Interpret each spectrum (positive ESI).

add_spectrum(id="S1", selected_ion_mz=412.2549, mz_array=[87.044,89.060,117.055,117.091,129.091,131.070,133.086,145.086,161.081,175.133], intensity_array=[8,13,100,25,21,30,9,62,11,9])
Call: Ion C18H38NO9+, likely [M+NH4]+ of C18H34O9; structure open. Estimated probability 0.74. RT = 453 s.
Peak assignments: m/z 87.044 C4H7O2+; m/z 89.060 C4H9O2+; m/z 117.055 C5H9O3+; m/z 117.091 C6H13O2+; m/z 129.091 C7H13O2+; m/z 131.070 C6H11O3+; m/z 145.086 C7H13O3+; m/z 161.081 C7H13O4+; m/z 175.133 C9H19O3+

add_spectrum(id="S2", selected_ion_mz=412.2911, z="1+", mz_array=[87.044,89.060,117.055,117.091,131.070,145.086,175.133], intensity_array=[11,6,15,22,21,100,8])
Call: Ion C19H42NO8+, likely [M+NH4]+ of C19H38O8; structure open. Estimated probability 0.84. RT = 455 s.
Possible structures for C19H38O8 [M+NH4]+ (probability): CCCCOCCOCCOCCOCCOCCOCCC(=O)OCC: 46%; CCC(C)COCCOCCOCCOCCOCCOCCC(=O)OC: 4%; something else: 50%
Peak assignments: m/z 87.044 C4H7O2+; m/z 89.060 C4H9O2+; m/z 117.055 C5H9O3+; m/z 117.091 C6H13O2+; m/z 131.070 C6H11O3+; m/z 145.086 C7H13O3+; m/z 175.133 C9H19O3+

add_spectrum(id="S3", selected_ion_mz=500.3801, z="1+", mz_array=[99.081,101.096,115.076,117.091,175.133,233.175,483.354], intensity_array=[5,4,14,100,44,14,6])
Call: Likely PPG (8), CC(O)COC(C)COC(C)COC(C)COC(C)COC(C)COC(C)COC(C)CO (C24H50O9, [M+NH4]+). Estimated probability 0.77. RT = 458 s.
Possible structures for C24H50O9 [M+NH4]+ (probability): PPG (8), CC(O)COC(C)COC(C)COC(C)COC(C)COC(C)COC(C)COC(C)CO: 77%; OCCCOCCCOCCCOCCCOCCCOCCCOCCCOCCCO: 5%; CC(O)COC(C)COC(C)COC(C)COCC(C)OCC(C)OCC(C)OCC(C)O: 4%; something else: 14%
Peak assignments: m/z 99.081 C6H11O+; m/z 101.096 C6H13O+; m/z 115.076 C6H11O2+; m/z 117.091 C6H13O2+; m/z 175.133 C9H19O3+; m/z 233.175 C12H25O4+; m/z 483.354 C24H51O9+ (NH3 lost)

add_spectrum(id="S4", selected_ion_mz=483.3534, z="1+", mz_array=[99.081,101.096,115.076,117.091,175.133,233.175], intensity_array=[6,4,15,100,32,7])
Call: Tentatively PPG (8), CC(O)COC(C)COC(C)COC(C)COC(C)COC(C)COC(C)COC(C)CO (C24H50O9, [M+H]+). Estimated probability 0.63. RT = 461 s.
Possible structures for C24H50O9 [M+H]+ (probability): PPG (8), CC(O)COC(C)COC(C)COC(C)COC(C)COC(C)COC(C)COC(C)CO: 63%; CC(O)COC(C)COC(C)COC(C)COCC(C)OCC(C)OCC(C)OCC(C)O: 6%; OCCCOCCCOCCCOCCCOCCCOCCCOCCCOCCCO: 6%; something else: 25%
Peak assignments: m/z 99.081 C6H11O+; m/z 101.096 C6H13O+; m/z 115.076 C6H11O2+; m/z 117.091 C6H13O2+; m/z 175.133 C9H19O3+; m/z 233.175 C12H25O4+

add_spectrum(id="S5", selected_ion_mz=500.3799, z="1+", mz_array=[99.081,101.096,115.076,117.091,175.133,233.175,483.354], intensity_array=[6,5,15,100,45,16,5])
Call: Likely PPG (8), CC(O)COC(C)COC(C)COC(C)COC(C)COC(C)COC(C)COC(C)CO (C24H50O9, [M+NH4]+). Likely class: Organooxygen compounds. Estimated probability 0.77. RT = 464 s.
Possible structures for C24H50O9 [M+NH4]+ (probability): PPG (8), CC(O)COC(C)COC(C)COC(C)COC(C)COC(C)COC(C)COC(C)CO: 77%; OCCCOCCCOCCCOCCCOCCCOCCCOCCCOCCCO: 5%; CC(O)COC(C)COC(C)COC(C)COCC(C)OCC(C)OCC(C)OCC(C)O: 4%; something else: 14%
Peak assignments: m/z 99.081 C6H11O+; m/z 101.096 C6H13O+; m/z 115.076 C6H11O2+; m/z 117.091 C6H13O2+; m/z 175.133 C9H19O3+; m/z 233.175 C12H25O4+; m/z 483.354 C24H51O9+ (NH3 lost)

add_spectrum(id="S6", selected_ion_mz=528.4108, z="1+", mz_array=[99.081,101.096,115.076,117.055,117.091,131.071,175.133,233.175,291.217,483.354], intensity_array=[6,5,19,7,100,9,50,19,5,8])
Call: Ion C26H58NO9+, likely [M+NH4]+ of C26H54O9; structure open. Estimated probability 0.87. RT = 465 s.
Possible structures for C26H54O9 [M+NH4]+ (probability): CCOCC(C)OCC(C)OCC(C)OCC(C)OCC(C)OCC(C)OCC(C)OCC(C)O: 24%; CCOC(C)COC(C)COC(C)COC(C)COC(C)COC(C)COC(C)COC(C)CO: 15%; something else: 61%
Peak assignments: m/z 99.081 C6H11O+; m/z 101.096 C6H13O+; m/z 115.076 C6H11O2+; m/z 117.055 C5H9O3+; m/z 117.091 C6H13O2+; m/z 131.071 C6H11O3+; m/z 175.133 C9H19O3+; m/z 233.175 C12H25O4+; m/z 483.354 C24H51O9+ (C2H7N lost)

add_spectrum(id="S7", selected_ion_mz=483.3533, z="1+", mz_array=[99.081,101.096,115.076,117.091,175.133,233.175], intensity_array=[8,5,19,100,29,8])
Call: Tentatively PPG (8), CC(O)COC(C)COC(C)COC(C)COC(C)COC(C)COC(C)COC(C)CO (C24H50O9, [M+H]+). Estimated probability 0.63. RT = 467 s.
Possible structures for C24H50O9 [M+H]+ (probability): PPG (8), CC(O)COC(C)COC(C)COC(C)COC(C)COC(C)COC(C)COC(C)CO: 63%; CC(O)COC(C)COC(C)COC(C)COCC(C)OCC(C)OCC(C)OCC(C)O: 6%; OCCCOCCCOCCCOCCCOCCCOCCCOCCCOCCCO: 6%; something else: 25%
Peak assignments: m/z 99.081 C6H11O+; m/z 101.096 C6H13O+; m/z 115.076 C6H11O2+; m/z 117.091 C6H13O2+; m/z 175.133 C9H19O3+; m/z 233.175 C12H25O4+

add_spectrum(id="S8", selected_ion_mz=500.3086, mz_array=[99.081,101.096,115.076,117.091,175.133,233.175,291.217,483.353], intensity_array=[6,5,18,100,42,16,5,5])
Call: Low-mass fragments fit 117.091 C6H13O2+, 115.076 C6H11O2+, 99.081 C6H11O+. Candidate ion formulas, none certain: C22H46NO11+ 0.16. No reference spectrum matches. RT = 468 s

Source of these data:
Source given for the study: environmental samples
MS platform: Q Exactive
Material: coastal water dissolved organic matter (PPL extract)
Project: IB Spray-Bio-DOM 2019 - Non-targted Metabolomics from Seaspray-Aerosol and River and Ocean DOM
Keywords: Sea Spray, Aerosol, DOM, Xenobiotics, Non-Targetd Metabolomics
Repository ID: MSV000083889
